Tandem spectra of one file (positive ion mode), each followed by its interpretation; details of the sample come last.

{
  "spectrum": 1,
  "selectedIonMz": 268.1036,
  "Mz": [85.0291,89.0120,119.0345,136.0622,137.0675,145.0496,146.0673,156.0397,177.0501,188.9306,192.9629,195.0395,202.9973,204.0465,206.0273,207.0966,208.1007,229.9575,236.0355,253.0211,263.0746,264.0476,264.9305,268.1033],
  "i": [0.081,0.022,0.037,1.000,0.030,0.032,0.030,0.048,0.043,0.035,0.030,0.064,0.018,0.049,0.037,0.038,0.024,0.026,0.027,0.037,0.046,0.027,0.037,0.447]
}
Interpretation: [M+H]+ of C10H13N5O4, probably Adenosine, Nc1ncnc2c1ncn2C1OC(CO)C(O)C1O. (p = 0.79). Elutes at 30 s.
Structure candidates for C10H13N5O4 [M+H]+, most likely first: 0.79 Adenosine, Nc1ncnc2c1ncn2C1OC(CO)C(O)C1O; 0.21 other
Peak formulas, by exact mass: 268.1033: precursor; 195.0395: C8H7N2O4+ loss of C2H7N3; 156.0397: C5H6N3O3+; 136.0622: C5H6N5+ protonated adenine; 85.0291: C4H5O2+

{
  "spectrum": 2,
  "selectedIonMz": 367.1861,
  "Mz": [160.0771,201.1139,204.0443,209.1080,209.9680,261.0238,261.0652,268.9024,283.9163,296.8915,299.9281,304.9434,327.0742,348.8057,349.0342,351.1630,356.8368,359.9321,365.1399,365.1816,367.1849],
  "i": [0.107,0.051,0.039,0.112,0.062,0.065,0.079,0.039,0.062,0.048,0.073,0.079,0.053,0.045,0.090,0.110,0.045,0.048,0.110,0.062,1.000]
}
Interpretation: Composition C18H27N2O6+; not identified further. A better scan would help confirm this. Elutes at 43 s.

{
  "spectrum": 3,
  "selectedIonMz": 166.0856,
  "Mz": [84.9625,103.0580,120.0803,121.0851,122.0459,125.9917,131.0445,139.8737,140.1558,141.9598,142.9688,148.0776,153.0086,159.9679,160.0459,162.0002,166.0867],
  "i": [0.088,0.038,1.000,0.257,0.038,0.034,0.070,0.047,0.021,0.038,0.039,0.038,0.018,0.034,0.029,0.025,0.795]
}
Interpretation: [M+H]+ of C9H11NO2: Phenylalanine, NC(Cc1ccccc1)C(=O)O. A better scan would help confirm this. (p = 0.92). Elutes at 44 s.
Structure candidates for C9H11NO2 [M+H]+, most likely first: 0.92 Phenylalanine, NC(Cc1ccccc1)C(=O)O; 0.08 other
Peak formulas, by exact mass: 166.0867: precursor; 120.0803: C8H10N+ phenylalanine immonium

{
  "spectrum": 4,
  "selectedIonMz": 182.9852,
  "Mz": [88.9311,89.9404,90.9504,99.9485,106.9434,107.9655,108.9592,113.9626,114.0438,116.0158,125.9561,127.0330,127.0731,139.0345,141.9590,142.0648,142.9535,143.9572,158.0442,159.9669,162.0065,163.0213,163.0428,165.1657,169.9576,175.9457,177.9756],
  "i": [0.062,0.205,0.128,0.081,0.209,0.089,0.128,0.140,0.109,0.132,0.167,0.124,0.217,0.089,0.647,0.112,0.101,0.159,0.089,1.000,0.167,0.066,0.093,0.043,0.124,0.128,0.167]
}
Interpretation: Likely inorganic or metal-containing ion. A better scan would help confirm this. (p = 0.78). Elutes at 66 s.

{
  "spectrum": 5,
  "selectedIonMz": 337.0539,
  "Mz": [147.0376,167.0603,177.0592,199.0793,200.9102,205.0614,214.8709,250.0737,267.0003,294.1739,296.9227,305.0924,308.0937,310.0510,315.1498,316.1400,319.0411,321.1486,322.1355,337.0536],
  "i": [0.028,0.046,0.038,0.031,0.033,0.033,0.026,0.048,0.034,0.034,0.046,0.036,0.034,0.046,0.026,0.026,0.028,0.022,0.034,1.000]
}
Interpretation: Composition C13H14NaO9+; not identified further. This ion alone may not settle the call. Elutes at 73 s.

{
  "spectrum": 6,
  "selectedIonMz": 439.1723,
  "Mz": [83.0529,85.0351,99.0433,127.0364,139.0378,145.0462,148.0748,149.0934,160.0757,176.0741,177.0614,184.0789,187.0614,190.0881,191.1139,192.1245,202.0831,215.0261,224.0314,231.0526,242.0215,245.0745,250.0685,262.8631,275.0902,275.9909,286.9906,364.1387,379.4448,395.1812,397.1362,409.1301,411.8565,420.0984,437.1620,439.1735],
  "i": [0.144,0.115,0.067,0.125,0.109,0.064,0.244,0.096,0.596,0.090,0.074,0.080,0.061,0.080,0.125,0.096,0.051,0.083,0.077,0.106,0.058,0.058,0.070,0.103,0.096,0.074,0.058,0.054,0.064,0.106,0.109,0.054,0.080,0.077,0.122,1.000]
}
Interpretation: Ion C20H27N2O9+, likely [M+H]+ of C20H26N2O9; structure open. A better scan would help confirm this. (p = 0.93). Elutes at 75 s.
Structure candidates for C20H26N2O9 [M+H]+, most likely first: 0.16 CNCCc1c[nH]c2ccc(OC3OC(COC(=O)CC(=O)O)C(O)C(O)C3O)cc12 (in silico); 0.84 other
Peak formulas, by exact mass: 439.1735: precursor; 395.1812: C19H27N2O7+ loss of CO2; 364.1387: C18H22NO7+ loss of C2H5NO2; 275.0902: C15H15O5+; 250.0685: C12H12NO5+; 245.0745: C9H13N2O6+; 160.0757: C10H10NO+; 148.0748: C9H10NO+; 139.0378: C7H7O3+; 99.0433: C5H7O2+

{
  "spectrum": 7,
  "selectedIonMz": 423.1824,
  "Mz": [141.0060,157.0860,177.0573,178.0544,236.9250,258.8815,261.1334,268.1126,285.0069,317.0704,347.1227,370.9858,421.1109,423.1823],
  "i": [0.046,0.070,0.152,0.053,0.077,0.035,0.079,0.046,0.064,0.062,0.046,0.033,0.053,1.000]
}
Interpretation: Composition C16H32NaO11+; not identified further. This ion alone may not settle the call. Elutes at 79 s.

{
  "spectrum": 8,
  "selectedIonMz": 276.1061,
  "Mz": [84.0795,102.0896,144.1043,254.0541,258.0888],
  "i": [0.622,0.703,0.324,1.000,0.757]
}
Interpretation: Best ion formula, uncertain: C11H18NO7+. A better scan would help confirm this. Elutes at 80 s.

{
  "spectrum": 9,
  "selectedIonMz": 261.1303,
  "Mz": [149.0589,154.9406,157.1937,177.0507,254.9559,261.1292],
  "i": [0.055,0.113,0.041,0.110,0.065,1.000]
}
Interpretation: Best ion formula, uncertain: C10H22NaO6+. This ion alone may not settle the call. Elutes at 81 s.

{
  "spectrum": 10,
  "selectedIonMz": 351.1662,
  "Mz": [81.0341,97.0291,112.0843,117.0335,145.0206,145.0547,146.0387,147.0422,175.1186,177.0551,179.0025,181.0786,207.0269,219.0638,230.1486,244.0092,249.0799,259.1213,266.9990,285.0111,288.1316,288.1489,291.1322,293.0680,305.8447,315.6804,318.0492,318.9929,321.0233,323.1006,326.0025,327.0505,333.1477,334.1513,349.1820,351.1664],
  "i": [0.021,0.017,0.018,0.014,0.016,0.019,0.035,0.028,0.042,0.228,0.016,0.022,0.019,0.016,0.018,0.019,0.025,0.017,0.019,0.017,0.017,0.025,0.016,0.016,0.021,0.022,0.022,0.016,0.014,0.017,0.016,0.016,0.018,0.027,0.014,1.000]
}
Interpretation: Ion C16H23N4O5+, likely [M+H]+ of C16H22N4O5; structure open. A better scan would help confirm this. (p = 0.70). Elutes at 85 s.
Structure candidates for C16H22N4O5 [M+H]+, most likely first: 0.09 COc1cc(C=CC(=O)NC(CCCNC(=N)N)C(=O)O)ccc1O (in silico); 0.05 COc1cc(C=CC(=O)OC(=O)C(N)CCCN=C(N)N)ccc1O; 0.86 other
Peak formulas, by exact mass: 351.1664: precursor; 291.1322: C15H19N2O4+ loss of CH4N2O; 288.1316: C15H18N3O3+ loss of CH5NO2; 230.1486: C10H20N3O3+; 207.0269: C10H7O5+; 177.0551: C10H9O3+; 175.1186: C6H15N4O2+; 117.0335: C8H5O+; 97.0291: C5H5O2+; 81.0341: C5H5O+

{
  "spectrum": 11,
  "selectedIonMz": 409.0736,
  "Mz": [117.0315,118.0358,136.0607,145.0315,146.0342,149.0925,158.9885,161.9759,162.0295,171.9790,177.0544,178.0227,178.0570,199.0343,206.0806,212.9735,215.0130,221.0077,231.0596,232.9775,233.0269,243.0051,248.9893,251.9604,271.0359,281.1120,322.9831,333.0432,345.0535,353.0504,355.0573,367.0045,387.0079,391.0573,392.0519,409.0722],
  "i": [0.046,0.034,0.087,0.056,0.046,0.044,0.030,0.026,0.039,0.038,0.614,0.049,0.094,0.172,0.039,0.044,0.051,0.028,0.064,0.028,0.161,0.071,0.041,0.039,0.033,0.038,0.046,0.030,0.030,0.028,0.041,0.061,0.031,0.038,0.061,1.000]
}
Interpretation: Best ion formula, uncertain: C16H18NaO11+. (p = 0.54). Elutes at 88 s.
Structure candidates for C16H18O11 [M+Na]+, most likely first: 0.15 O-Feruloylgalactaric acid, COc1cc(C=CC(=O)OC(C(=O)O)C(O)C(O)C(O)C(=O)O)ccc1O; 0.85 other
Peak formulas, by exact mass: 409.0722: precursor; 353.0504: C15H13O10+ loss of CH5NaO; 345.0535: C15H14NaO8+ loss of CH2O2 + H2O; 199.0343: C10H8NaO3+; 177.0544: C10H9O3+; 158.9885: C3H4NaO6+; 149.0925: C8H14NaO+; 117.0315: C6H6NaO+

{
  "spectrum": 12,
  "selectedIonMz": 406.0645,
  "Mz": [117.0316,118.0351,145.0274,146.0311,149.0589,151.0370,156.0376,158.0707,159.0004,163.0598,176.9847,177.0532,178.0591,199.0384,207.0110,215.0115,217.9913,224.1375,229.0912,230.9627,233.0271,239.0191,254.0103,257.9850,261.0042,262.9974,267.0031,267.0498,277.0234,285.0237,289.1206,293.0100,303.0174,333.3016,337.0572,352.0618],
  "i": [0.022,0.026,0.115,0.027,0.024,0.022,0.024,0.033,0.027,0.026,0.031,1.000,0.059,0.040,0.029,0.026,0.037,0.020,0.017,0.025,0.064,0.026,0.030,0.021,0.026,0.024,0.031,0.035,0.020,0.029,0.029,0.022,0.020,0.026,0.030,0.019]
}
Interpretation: Formula candidates: C14H17ClN3O9+, score 0.14. Elutes at 88 s.

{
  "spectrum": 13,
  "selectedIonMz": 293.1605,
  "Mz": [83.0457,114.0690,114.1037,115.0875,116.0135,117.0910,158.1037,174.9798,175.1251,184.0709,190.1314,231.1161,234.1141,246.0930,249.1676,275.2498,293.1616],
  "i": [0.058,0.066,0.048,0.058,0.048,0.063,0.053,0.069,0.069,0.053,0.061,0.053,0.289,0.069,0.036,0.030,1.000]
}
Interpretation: Composition C14H21N4O3+; not identified further. A better scan would help confirm this. Elutes at 89 s.

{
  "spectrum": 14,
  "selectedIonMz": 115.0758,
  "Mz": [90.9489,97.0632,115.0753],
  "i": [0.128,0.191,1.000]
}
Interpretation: Ion C6H11O2+, likely [M+H]+ of C6H10O2; structure open. (p = 0.81). Elutes at 90 s.
Structure candidates for C6H10O2 [M+H]+, most likely first: 0.14 Gamma-Caprolactone, CCC1CCC(=O)O1; 0.86 other
Peak formulas, by exact mass: 115.0753: precursor; 97.0632: C6H9O+ loss of H2O

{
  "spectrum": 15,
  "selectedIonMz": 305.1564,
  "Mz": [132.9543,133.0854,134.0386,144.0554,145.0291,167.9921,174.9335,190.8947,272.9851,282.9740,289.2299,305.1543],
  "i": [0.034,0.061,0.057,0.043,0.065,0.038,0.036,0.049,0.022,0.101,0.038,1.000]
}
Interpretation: Best ion formula, uncertain: C12H26NaO7+. This ion alone may not settle the call. Elutes at 90 s.

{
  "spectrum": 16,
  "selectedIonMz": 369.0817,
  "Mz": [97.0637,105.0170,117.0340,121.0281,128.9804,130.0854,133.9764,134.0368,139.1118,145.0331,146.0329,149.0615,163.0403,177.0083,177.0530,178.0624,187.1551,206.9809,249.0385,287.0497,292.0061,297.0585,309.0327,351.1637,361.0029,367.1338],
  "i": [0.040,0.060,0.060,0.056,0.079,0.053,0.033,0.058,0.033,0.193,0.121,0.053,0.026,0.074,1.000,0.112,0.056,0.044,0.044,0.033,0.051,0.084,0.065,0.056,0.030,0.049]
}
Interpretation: Ion C16H17O10+, likely [M+H]+ of C16H16O10; structure open. A better scan would help confirm this. (p = 0.71). Elutes at 92 s.
Peak formulas, by exact mass: 297.0585: C13H13O8+ loss of C3H4O2; 249.0385: C12H9O6+; 177.0530: C10H9O3+; 128.9804: C4HO5+; 121.0281: C7H5O2+; 117.0340: C8H5O+; 105.0170: C3H5O4+

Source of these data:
Species: Citrus sinensis
Mass spectrometer: maXis 4G
Extract: ethanol (100%)
Material: leaf
Dataset: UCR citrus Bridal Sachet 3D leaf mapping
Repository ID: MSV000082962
